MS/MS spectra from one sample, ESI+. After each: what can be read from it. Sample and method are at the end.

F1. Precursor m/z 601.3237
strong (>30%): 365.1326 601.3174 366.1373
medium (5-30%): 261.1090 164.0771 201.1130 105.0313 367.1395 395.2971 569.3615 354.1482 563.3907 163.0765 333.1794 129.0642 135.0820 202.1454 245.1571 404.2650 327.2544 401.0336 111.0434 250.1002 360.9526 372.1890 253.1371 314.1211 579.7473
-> Ion formula probably C30H49O12+. A better scan would help confirm this. Some main peaks are unassigned, so the spectrum may be mixed. tR 6.2 min.

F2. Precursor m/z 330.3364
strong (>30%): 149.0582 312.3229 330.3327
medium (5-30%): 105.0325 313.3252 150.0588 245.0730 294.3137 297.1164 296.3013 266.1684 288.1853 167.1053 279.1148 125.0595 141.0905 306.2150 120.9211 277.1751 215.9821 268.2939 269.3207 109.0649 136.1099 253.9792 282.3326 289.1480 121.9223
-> Ion formula probably C20H44NO2+. tR 6.0 min.

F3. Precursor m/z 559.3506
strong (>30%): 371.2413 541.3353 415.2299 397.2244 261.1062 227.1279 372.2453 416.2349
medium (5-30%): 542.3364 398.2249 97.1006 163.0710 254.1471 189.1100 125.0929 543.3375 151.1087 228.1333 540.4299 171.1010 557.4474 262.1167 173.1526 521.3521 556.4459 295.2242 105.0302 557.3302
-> Ion formula probably C29H51O10+. tR 6.3 min.
Assigned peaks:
97.1006 C7H13+
151.1087 C10H15O+
171.1010 C9H15O3+
173.1526 C10H21O2+
189.1100 C9H17O4+
227.1279 C12H19O4+
295.2242 C18H31O3+
371.2413 C20H35O6+
415.2299 C21H35O8+
541.3353 C29H49O9+ (loss of H2O)

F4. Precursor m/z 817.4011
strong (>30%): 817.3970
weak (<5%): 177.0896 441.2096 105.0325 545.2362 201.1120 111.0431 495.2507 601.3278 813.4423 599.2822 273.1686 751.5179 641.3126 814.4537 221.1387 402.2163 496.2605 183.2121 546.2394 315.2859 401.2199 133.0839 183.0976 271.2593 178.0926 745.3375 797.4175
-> Ion formula probably C41H62NaO15+. This ion alone may not settle the call. tR 6.7 min.
Assigned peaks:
105.0325 C7H5O+
111.0431 C6H7O2+
133.0839 C6H13O3+
177.0896 C11H13O2+
183.0976 C8H16NaO3+
201.1120 C10H17O4+
221.1387 C10H21O5+
271.2593 C17H35O2+
273.1686 C14H25O5+
315.2859 C19H39O3+
817.3970 C41H62NaO15+ precursor

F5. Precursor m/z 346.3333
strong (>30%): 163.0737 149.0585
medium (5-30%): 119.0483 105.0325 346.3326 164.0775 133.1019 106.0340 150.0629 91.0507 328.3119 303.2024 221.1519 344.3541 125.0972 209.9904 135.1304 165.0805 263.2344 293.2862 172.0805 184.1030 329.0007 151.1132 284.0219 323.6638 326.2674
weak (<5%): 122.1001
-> Ion formula probably C20H44NO3+. A better scan would help confirm this. Some main peaks are unassigned, so the spectrum may be mixed. tR 5.7 min.

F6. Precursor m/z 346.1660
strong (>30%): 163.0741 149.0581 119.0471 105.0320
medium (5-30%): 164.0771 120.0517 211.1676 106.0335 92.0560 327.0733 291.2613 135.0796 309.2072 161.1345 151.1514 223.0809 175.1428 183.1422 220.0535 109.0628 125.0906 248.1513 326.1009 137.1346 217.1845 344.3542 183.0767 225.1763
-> Ion formula probably C19H24NO5+. tR 5.7 min.
Assigned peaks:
105.0320 C7H5O+
109.0628 C7H9O+
119.0471 C8H7O+
135.0796 C9H11O+
149.0581 C9H9O2+
163.0741 C10H11O2+

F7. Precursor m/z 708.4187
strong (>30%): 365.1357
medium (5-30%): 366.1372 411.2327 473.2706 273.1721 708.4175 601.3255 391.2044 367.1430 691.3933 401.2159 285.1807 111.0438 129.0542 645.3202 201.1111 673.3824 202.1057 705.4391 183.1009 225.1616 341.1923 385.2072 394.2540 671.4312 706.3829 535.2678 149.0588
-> Ion formula probably C34H62NO14+. A better scan would help confirm this. tR 5.5 min.
Assigned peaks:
111.0438 C6H7O2+
129.0542 C6H9O3+
149.0588 C9H9O2+
183.1009 C10H15O3+
201.1111 C10H17O4+
202.1057 C9H16NO4+
225.1616 C17H21+
285.1807 C19H25O2+
341.1923 C18H29O6+
365.1357 C22H21O5+
394.2540 C22H36NO5+
401.2159 C20H33O8+
411.2327 C22H35O7+
473.2706 C24H41O9+
535.2678 C25H43O12+
708.4175 C34H62NO14+ precursor

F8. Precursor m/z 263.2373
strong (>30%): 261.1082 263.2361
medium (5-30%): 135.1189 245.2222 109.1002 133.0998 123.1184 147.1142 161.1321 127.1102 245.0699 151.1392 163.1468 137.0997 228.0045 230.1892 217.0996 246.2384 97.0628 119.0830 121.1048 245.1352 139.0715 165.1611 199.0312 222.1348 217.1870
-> Ion formula probably C18H31O+. A better scan would help confirm this. Some main peaks are unassigned, so the spectrum may be mixed. tR 6.2 min.

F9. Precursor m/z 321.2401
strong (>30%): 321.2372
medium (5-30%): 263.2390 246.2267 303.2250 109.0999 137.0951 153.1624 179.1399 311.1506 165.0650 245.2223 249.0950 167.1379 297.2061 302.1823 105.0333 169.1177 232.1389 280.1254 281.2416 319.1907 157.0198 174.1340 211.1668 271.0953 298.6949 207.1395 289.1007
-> Ion formula probably C20H33O3+. A better scan would help confirm this. tR 6.2 min.

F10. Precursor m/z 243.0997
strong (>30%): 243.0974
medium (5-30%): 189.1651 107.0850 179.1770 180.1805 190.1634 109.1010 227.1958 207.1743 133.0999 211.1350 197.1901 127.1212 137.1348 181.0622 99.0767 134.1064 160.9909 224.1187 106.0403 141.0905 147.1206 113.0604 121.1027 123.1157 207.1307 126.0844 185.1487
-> Ion formula probably C13H16NaO3+. This ion alone may not settle the call. tR 5.3 min.

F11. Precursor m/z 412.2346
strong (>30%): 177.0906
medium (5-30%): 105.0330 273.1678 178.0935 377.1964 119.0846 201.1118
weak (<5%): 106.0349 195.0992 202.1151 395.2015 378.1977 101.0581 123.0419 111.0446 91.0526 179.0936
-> C21H34NO7+; most likely C21H30O7 as [M+NH4]+. No structure assigned. tR 5.3 min.
Assigned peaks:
105.0330 C7H5O+
119.0846 C9H11+
177.0906 C11H13O2+
201.1118 C10H17O4+
273.1678 C14H25O5+
377.1964 C21H29O6+ (loss of H2O + NH3)

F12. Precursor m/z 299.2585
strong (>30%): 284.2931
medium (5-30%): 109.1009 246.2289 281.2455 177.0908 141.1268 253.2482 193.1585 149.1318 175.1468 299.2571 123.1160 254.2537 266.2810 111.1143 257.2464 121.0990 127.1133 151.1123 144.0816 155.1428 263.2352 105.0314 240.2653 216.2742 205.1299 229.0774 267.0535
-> Ion formula probably C18H35O3+. Some main peaks are unassigned, so the spectrum may be mixed. tR 5.5 min.

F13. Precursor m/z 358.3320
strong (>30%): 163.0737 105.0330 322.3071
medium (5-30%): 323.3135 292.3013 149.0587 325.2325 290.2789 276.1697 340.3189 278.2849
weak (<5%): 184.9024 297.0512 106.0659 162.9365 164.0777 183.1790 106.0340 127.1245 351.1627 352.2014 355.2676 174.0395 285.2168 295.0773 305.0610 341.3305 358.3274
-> Ion formula probably C21H44NO3+. tR 5.5 min.

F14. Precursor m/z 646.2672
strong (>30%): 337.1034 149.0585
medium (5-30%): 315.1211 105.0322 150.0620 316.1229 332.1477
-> Likely Diethylene glycol dibenzoate, O=C(OCCOCCOC(=O)c1ccccc1)c1ccccc1 (C18H18O5, [2M+NH4]+). This ion alone may not settle the call. tR 5.4 min.
Assigned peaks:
105.0322 C7H5O+ benzoyl
149.0585 C9H9O2+
315.1211 C18H19O5+
332.1477 C18H22NO5+
337.1034 C20H17O5+

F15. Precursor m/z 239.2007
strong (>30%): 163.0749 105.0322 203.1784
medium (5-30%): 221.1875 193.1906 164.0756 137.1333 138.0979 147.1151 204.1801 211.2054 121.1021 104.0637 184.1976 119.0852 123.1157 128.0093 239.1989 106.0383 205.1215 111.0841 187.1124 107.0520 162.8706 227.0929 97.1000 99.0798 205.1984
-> Ion formula probably C15H27O2+. Some main peaks are unassigned, so the spectrum may be mixed. tR 5.6 min.

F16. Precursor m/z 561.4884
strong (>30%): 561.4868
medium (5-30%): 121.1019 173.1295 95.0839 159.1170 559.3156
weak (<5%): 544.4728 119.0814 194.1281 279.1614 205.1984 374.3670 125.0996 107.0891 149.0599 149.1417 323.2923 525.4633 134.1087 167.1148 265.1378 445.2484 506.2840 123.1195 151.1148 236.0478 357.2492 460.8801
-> Ion formula probably C36H65O4+. This ion alone may not settle the call. tR 6.2 min.

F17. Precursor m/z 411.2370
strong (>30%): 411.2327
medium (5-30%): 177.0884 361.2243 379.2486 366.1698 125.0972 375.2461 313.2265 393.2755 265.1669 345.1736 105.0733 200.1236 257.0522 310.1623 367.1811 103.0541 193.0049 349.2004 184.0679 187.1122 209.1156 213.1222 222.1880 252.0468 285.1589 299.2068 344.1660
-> Composition C20H36NaO7+; not identified further. This ion alone may not settle the call. tR 5.5 min.

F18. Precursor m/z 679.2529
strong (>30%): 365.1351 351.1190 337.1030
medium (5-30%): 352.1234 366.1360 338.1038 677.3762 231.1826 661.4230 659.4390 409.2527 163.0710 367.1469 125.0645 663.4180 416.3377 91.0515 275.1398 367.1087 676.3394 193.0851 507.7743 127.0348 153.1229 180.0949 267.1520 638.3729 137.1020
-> [2M+Na]+ of C19H20O5; best candidate, uncertain: 2-(2-benzoyloxyethoxy)ethyl 4-methylbenzoate, Cc1ccc(C(=O)OCCOCCOC(=O)c2ccccc2)cc1. Class: Benzene and substituted derivatives. This ion alone may not settle the call. tR 5.7 min.
Assigned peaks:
127.0348 C4H8NaO3+
153.1229 C8H18NaO+
163.0710 C8H12NaO2+
193.0851 C11H13O3+
267.1520 C13H24NaO4+

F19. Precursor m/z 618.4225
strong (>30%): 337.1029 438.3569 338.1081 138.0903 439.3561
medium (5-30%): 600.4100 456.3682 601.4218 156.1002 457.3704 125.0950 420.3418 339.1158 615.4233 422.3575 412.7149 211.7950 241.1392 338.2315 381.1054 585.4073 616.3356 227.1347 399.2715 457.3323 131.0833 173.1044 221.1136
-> Ion formula probably C32H60NO10+. tR 6.2 min.
Assigned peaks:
125.0950 C8H13O+
131.0833 C10H11+
138.0903 C8H12NO+
156.1002 C8H14NO2+
221.1136 C13H17O3+
241.1392 C13H21O4+
338.2315 C19H32NO4+
399.2715 C22H39O6+
420.3418 C26H46NO3+
422.3575 C26H48NO3+
438.3569 C26H48NO4+
439.3561 C30H47O2+
456.3682 C26H50NO5+
457.3323 C29H45O4+
600.4100 C32H58NO9+ (loss of H2O)

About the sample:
Sample origin: Homo sapiens
Acquired on: maXis
Sample: material: skin swab
Title: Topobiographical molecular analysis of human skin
